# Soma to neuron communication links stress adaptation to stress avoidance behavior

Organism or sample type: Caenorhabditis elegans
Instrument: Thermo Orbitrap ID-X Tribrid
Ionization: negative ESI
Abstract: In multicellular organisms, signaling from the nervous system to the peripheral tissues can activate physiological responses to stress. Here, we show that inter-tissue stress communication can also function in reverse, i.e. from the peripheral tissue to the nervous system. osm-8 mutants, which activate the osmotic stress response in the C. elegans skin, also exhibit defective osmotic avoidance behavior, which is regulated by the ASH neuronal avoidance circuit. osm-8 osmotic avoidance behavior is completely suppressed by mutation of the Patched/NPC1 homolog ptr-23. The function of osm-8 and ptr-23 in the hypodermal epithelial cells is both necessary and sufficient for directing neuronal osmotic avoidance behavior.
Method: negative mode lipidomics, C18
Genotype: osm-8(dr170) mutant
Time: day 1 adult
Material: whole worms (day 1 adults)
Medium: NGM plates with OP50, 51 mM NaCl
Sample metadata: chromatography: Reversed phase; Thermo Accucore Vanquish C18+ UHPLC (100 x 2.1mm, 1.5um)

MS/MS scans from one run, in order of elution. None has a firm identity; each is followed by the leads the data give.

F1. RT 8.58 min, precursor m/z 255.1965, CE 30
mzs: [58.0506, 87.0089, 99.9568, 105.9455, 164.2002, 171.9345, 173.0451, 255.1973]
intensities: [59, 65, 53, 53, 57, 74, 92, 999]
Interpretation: Ion formula C15H27O3-; adduct and structure open. This scan alone may not settle the call. The spectrum may be mixed.

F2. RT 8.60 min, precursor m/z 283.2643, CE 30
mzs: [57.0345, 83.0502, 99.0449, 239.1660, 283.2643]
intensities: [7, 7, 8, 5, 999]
label: ["C3H5O-", "C5H7O-", "C5H7O2-", null, "C18H35O2- precursor"]
Interpretation: C18H35O2-; most likely C18H36O2 as [M-H]-. No structure assigned. Estimated probability 0.90.

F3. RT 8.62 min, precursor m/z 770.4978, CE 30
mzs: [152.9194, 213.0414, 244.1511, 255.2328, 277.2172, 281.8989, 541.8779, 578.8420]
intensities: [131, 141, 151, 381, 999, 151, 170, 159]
label: [null, "C9H9O6-", null, "C16H31O2-", "C18H29O2-", null, null, null]
Interpretation: A weak lead: PS 35:3, C41H74NO10P, [M-H]-. This scan alone may not settle the call. Estimated probability 0.67.

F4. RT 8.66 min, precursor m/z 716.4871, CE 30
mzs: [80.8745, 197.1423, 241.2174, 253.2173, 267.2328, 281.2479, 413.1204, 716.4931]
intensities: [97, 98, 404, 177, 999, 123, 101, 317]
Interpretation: Tentative formulas, best first: C38H71NO9P- (score 0.88, explains 81%). The first would be C38H72NO9P as [M-H]-. Under C38H71NO9P-: assigned ions: 281.2479 C18H33O2-, 267.2328 C17H31O2-, 253.2173 C16H29O2-, 241.2174 C15H29O2-.

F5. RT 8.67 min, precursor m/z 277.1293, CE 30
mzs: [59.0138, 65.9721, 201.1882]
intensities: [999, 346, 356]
label: ["C2H3O2-", null, null]
Interpretation: Ion formula C12H21O7-; adduct and structure open. This scan alone may not settle the call. Estimated probability 0.91. The spectrum may be mixed.

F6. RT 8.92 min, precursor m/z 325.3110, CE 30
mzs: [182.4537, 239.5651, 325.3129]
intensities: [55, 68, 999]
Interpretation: Best ion formula, uncertain: C21H41O2-. This scan alone may not settle the call. The spectrum may be mixed.

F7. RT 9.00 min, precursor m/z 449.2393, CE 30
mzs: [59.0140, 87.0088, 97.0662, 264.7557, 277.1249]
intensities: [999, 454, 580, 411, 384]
label: ["C2H3O2-", "C3H3O3-", "C6H9O-", null, null]
Interpretation: Best ion formula, uncertain: C21H37O10-. Another ion of the same compound would help confirm this. Estimated probability 0.71.

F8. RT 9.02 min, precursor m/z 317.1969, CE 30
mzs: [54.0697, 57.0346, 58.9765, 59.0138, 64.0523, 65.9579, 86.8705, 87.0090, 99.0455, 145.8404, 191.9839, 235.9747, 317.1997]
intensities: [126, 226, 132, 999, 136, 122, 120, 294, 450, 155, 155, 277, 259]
label: [null, "C3H5O-", null, "C2H3O2-", null, null, null, "C3H3O3-", "C5H7O2-", null, null, null, "C16H29O6- precursor"]
Interpretation: Best ion formula, uncertain: C16H29O6-. Estimated probability 0.61. The spectrum may be mixed.
